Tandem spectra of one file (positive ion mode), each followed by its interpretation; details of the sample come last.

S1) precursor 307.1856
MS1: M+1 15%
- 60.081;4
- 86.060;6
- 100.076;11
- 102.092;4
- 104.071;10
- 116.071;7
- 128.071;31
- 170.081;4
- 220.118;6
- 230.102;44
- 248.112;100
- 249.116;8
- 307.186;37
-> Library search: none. Tentative formulas, best first: C13H27N2O6+ (84% of fragment height). If right, neutral C13H26N2O6, [M+H]+. Under C13H27N2O6+: main product ions: 248.112 C10H18NO6+, 230.102 C10H16NO5+, 220.118 C9H18NO5+, 128.071 C6H10NO2+, 116.071 C5H10NO2+, 104.071 C4H10NO2+, 100.076 C5H10NO+, 86.060 C4H8NO+, 60.081 C3H10N+. Precursor loses C3H9N to 248.112. Observed at 1.7 min. Energy setting: 30.

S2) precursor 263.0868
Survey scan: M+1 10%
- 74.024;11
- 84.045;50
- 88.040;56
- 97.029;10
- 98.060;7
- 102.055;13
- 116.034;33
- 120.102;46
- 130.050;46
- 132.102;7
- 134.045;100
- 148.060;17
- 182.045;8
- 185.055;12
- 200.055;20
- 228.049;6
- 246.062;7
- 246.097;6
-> Tentatively Glutamylaspartate, NC(CCC(=O)NC(CC(=O)O)C(=O)O)C(=O)O (C9H14N2O7, [M+H]+). Likely class: Carboxylic acids and derivatives. Observed at 1.7 min. Energy setting: 30.
Assigned peaks: 246.062 C9H12NO7+; 200.055 C8H10NO5+; 185.055 C7H9N2O4+; 182.045 C8H8NO4+; 148.060 C5H10NO4+; 134.045 C4H8NO4+; 132.102 C6H14NO2+; 130.050 C5H8NO3+; 116.034 C4H6NO3+; 102.055 C4H8NO2+; 98.060 C5H8NO+; 97.029 C5H5O2+; 88.040 C3H6NO2+; 84.045 C4H6NO+; 74.024 C2H4NO2+
Structure candidates for C9H14N2O7 [M+H]+, most likely first: Glutamylaspartate, NC(CCC(=O)NC(CC(=O)O)C(=O)O)C(=O)O, p=63%; not listed, p=37%

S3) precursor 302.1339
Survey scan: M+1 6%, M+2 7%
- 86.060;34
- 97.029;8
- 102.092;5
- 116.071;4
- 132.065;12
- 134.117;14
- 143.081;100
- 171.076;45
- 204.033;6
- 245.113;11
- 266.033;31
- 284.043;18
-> Tentatively NCC(=O)N1CC(O)CC1C(=O)N1CC(O)CC1C(=O)O or a related isomer (C12H19N3O6, [M+H]+). Likely class: Carboxylic acids and derivatives. Observed at 1.7 min. Energy setting: 30.
Assigned peaks: 245.113 C10H17N2O5+; 171.076 C7H11N2O3+; 143.081 C6H11N2O2+; 134.117 C6H16NO2+; 132.065 C5H10NO3+; 102.092 C5H12NO+; 97.029 C5H5O2+; 86.060 C4H8NO+
Structure candidates for C12H19N3O6 [M+H]+, most likely first: NCC(=O)N1CC(O)CC1C(=O)N1CC(O)CC1C(=O)O, p=69%; NCC(=O)N1CC(O)CC1C(=O)N1CCC(O)C1C(=O)O, p=3%; not listed, p=28%

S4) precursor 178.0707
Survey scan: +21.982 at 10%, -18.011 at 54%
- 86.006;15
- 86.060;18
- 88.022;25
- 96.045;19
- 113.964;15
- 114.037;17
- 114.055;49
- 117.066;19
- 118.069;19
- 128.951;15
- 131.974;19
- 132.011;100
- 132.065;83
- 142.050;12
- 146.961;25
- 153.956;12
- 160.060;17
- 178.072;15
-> Likely formula C6H11NO5 ([M+H]+, ion C6H12NO5+). Observed at 1.7 min. Energy setting: 30.

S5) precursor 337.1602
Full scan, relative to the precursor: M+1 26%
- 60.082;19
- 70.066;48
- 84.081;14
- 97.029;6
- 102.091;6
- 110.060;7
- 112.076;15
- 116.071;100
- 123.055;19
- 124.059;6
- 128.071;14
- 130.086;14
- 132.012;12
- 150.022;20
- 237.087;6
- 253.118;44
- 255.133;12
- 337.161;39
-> Ion formula probably C13H25N2O8+. Observed at 1.7 min. Energy setting: 30.
Assigned peaks: 337.161 C13H25N2O8+ (precursor); 253.118 C12H17N2O4+; 237.087 C11H13N2O4+; 130.086 C6H12NO2+; 128.071 C6H10NO2+; 123.055 C6H7N2O+; 116.071 C5H10NO2+; 112.076 C6H10NO+; 110.060 C6H8NO+; 102.091 C5H12NO+; 97.029 C5H5O2+; 84.081 C5H10N+; 70.066 C4H8N+; 60.082 C3H10N+

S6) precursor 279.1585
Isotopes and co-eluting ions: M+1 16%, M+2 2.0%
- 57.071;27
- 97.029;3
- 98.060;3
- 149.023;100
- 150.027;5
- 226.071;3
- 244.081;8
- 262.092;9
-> Tentatively Dibutyl phthalate, CCCCOC(=O)c1ccccc1C(=O)OCCCC or a related isomer (C16H22O4, [M+H]+). Likely class: Benzene and substituted derivatives. Observed at 1.7 min. Energy setting: 30.
Assigned peaks: 149.023 C8H5O3+; 57.071 C4H9+
Structure candidates for C16H22O4 [M+H]+, most likely first: Dibutyl phthalate, CCCCOC(=O)c1ccccc1C(=O)OCCCC, p=54%; Diisobutyl phthalate, CC(C)COC(=O)c1ccccc1C(=O)OCC(C)C, p=11%; not listed, p=35%

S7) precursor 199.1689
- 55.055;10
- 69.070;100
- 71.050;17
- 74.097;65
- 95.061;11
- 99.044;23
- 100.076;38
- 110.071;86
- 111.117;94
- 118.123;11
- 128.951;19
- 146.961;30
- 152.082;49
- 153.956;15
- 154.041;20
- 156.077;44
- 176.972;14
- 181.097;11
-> Composition C12H23O2+; not identified further. The spectrum may be mixed. Observed at 1.7 min. Energy setting: 30.

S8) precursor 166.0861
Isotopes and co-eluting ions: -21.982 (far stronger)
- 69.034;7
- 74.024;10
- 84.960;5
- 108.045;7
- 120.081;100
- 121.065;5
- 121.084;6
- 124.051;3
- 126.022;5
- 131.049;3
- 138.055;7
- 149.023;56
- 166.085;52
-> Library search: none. No confident formula. Precursor loses CH2O2 to 120.081. Small ions: 138.055 C7H8NO2+, 120.081 C8H10N+, 108.045 C6H6NO+, 74.024 C2H4NO2+, 69.034 C4H5O+. Often a marker: 120.081 (phenylalanine immonium); isomers are possible. Observed at 1.7 min. Energy setting: 30.

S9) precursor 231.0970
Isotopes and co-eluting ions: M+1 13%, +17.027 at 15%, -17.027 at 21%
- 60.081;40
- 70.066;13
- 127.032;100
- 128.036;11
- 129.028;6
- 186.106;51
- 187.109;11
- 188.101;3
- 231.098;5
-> Ion formula probably C9H15N2O5+. Another ion of the same compound would help confirm this. Much of the strong signal is not assigned to this ion. Observed at 1.7 min. Energy setting: 30.

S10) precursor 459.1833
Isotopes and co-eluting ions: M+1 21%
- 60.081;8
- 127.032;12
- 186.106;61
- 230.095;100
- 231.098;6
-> Tentatively Ergothioneine, C[N+](C)(C)C(Cc1cnc([S-])[nH]1)C(=O)O (C9H15N3O2S, [2M+H]+). Likely class: Carboxylic acids and derivatives. Another ion of the same compound would help confirm this. Observed at 1.7 min. Energy setting: 30.
Assigned peaks: 230.095 C9H16N3O2S+; 186.106 C8H16N3S+; 127.032 C5H7N2S+; 60.081 C3H10N+

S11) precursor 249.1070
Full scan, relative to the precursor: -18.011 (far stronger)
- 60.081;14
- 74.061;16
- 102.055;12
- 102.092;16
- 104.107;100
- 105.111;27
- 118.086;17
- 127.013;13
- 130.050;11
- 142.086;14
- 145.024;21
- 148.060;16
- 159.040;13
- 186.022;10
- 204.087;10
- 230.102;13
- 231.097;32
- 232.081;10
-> Tentatively gamma-glutamylthreonine, CC(O)C(NC(=O)CCC(N)C(=O)O)C(=O)O (C9H16N2O6, [M+H]+). Likely class: Carboxylic acids and derivatives. This scan alone may not settle the call. Observed at 1.7 min. Energy setting: 30.
Assigned peaks: 231.097 C9H15N2O5+; 204.087 C8H14NO5+; 159.040 C5H7N2O4+; 148.060 C5H10NO4+; 145.024 C4H5N2O4+; 142.086 C7H12NO2+; 130.050 C5H8NO3+; 127.013 C4H3N2O3+; 118.086 C5H12NO2+; 104.107 C5H14NO+; 102.092 C5H12NO+; 102.055 C4H8NO2+; 74.061 C3H8NO+; 60.081 C3H10N+
Structure candidates for C9H16N2O6 [M+H]+, most likely first: gamma-glutamylthreonine, CC(O)C(NC(=O)CCC(N)C(=O)O)C(=O)O, p=68%; not listed, p=32%

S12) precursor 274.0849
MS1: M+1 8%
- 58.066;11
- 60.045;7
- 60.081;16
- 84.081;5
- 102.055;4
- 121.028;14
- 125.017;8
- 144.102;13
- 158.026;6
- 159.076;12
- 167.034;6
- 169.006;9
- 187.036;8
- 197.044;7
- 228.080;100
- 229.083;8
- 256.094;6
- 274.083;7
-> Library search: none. Tentative formulas, best first: C10H16N3O4S+ (74% of fragment height). If right, neutral C10H15N3O4S, [M+H]+. Under C10H16N3O4S+: peaks explained: 228.080 C9H14N3O2S+, 169.006 C6H5N2O2S+, 167.034 C8H7O4+, 159.076 C6H11N2O3+, 158.026 C6H8NO2S+, 144.102 C7H14NO2+, 125.017 C5H5N2S+, 121.028 C7H5O2+, 102.055 C4H8NO2+, 84.081 C5H10N+, 60.081 C3H10N+, 60.045 C2H6NO+, 58.066 C3H8N+. Precursor loses CH2O2 to 228.080. Observed at 1.8 min. Energy setting: 30.

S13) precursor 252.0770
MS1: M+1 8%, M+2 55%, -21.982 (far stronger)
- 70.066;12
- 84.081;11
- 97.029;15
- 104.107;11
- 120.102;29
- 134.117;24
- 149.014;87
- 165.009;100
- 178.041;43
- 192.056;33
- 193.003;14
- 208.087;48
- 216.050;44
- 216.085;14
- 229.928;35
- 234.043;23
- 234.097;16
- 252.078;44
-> Likely formula C9H15N3O2S ([M+Na]+, ion C9H15N3NaO2S+). Likely class: Carboxylic acids and derivatives. This scan alone may not settle the call. Observed at 1.8 min. Energy setting: 30.
Assigned peaks: 252.078 C9H15N3NaO2S+ (precursor); 208.087 C8H15N3NaS+; 193.003 C6H6N2NaO2S+; 192.056 C7H11N3NaS+; 178.041 C6H9N3NaS+; 165.009 C5H6N2NaOS+; 149.014 C5H6N2NaS+; 120.102 C5H14NO2+; 104.107 C5H14NO+; 97.029 C5H5O2+; 84.081 C5H10N+; 70.066 C4H8N+
Structure candidates for C9H15N3O2S [M+Na]+, most likely first: Ergothioneine, C[N+](C)(C)C(Cc1cnc([S-])[nH]1)C(=O)O, p=30%; not listed, p=70%

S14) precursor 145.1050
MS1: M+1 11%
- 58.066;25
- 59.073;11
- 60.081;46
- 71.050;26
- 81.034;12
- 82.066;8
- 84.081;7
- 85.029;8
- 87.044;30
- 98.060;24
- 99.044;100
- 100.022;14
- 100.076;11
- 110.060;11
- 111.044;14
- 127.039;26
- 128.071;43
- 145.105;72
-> Composition C7H14NO2+; not identified further. The selected precursor is its M+1 isotope peak. Observed at 1.8 min. Energy setting: 30.

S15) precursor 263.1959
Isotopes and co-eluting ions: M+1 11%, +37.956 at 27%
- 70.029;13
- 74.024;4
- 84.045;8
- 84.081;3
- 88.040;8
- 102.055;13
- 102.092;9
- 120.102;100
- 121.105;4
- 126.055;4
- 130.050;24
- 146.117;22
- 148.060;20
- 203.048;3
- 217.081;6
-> Composition C12H27N2O4+; not identified further. This scan alone may not settle the call. Observed at 1.8 min. Energy setting: 30.
Assigned peaks: 148.060 C5H10NO4+; 146.117 C7H16NO2+; 130.050 C5H8NO3+; 126.055 C6H8NO2+; 120.102 C5H14NO2+; 102.092 C5H12NO+; 102.055 C4H8NO2+; 88.040 C3H6NO2+; 84.045 C4H6NO+; 74.024 C2H4NO2+; 70.029 C3H4NO+
Structure candidates for C6H13NO2 [2M+H]+, most likely first: Alanine betaine, CC(C(=O)[O-])[N+](C)(C)C, p=20%; Leucine, CC(C)CC(N)C(=O)O, p=7%; Beta-alanine betaine, C[N+](C)(C)CCC(=O)[O-], p=4%; not listed, p=69%

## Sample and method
Organism: Mus musculus
Acquired on: Thermo Q Exactive Orbitrap
Strain: C57BL/6
Treatment: unilateral ischemia-reperfusion (UIR)
Method: positive mode
Material: kidney
Time: day 21 after surgery
Dataset: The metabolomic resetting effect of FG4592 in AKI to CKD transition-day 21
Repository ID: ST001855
